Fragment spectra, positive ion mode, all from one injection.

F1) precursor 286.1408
strong (>30%): 201.0528 [C12H9O3+ loss of C5H11N] 135.0430 [C8H7O2+ loss of C9H13NO]
medium (5-30%): 143.0480 [C10H7O+ loss of C7H13NO2] 171.0428 [C11H7O2+ loss of C6H13NO] 202.0558 115.0524 [C9H7+ loss of C8H13NO3] 159.0417 106.0861 [C4H12NO2+ loss of C13H8O] 286.1423 [C17H20NO3+ (precursor)] 107.0534 204.0822 202.1049 116.0571 128.0637 151.1047 231.8878 150.0919 117.0674
Result: Tentatively Piperine, O=C(C=CC=Cc1ccc2c(c1)OCO2)N1CCCCC1 (C17H19NO3, [M+H]+). This scan alone may not settle the call. RT = 7.3 min.
Possible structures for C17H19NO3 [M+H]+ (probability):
- 0.51 Piperine, O=C(C=CC=Cc1ccc2c(c1)OCO2)N1CCCCC1
- 0.49 not listed

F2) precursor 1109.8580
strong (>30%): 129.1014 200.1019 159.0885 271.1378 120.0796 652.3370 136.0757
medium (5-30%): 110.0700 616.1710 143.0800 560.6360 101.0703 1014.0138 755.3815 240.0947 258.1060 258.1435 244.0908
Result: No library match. No formula scored well. By mass alone: 136.0757 C8H10NO+, 101.0703 C4H9N2O+. RT = 7.6 min

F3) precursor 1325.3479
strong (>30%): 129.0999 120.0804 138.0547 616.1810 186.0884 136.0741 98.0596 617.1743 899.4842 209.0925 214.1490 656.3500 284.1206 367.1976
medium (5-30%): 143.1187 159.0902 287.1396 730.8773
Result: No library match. No formula scored well. By mass alone: 159.0902 C10H11N2+, 138.0547 C7H8NO2+. RT = 7.6 min

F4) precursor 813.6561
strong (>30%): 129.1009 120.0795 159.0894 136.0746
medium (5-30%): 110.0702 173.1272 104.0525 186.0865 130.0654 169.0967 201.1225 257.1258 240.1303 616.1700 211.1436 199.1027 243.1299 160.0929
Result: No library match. No formula scored well. By mass alone: 130.0654 C9H8N+. RT = 7.6 min

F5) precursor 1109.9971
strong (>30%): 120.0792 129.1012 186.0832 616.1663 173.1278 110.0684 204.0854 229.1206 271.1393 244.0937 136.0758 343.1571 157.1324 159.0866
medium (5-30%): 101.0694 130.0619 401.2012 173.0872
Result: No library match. No formula scored well. By mass alone: 136.0758 C8H10NO+, 101.0694 C4H9N2O+. RT = 7.7 min

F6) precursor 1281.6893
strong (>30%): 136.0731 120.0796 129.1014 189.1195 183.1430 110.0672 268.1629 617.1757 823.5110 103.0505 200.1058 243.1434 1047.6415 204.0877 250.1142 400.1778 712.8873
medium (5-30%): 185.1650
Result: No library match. No formula scored well. RT = 7.7 min

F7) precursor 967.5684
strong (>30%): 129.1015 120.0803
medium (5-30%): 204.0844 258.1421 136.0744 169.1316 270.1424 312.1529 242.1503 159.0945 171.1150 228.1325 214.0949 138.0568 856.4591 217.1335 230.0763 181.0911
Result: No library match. No formula scored well. RT = 7.9 min

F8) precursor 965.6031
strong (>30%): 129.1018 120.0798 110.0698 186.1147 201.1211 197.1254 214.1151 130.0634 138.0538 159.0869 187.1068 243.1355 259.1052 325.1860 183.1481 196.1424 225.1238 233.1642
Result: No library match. No formula scored well. RT = 8.0 min

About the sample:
Organism or sample type: Homo sapiens
MS platform: maXis
Run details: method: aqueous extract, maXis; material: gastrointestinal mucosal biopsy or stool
Study: Human dataset
Tags: Human, Gastrointestinal tract
Repository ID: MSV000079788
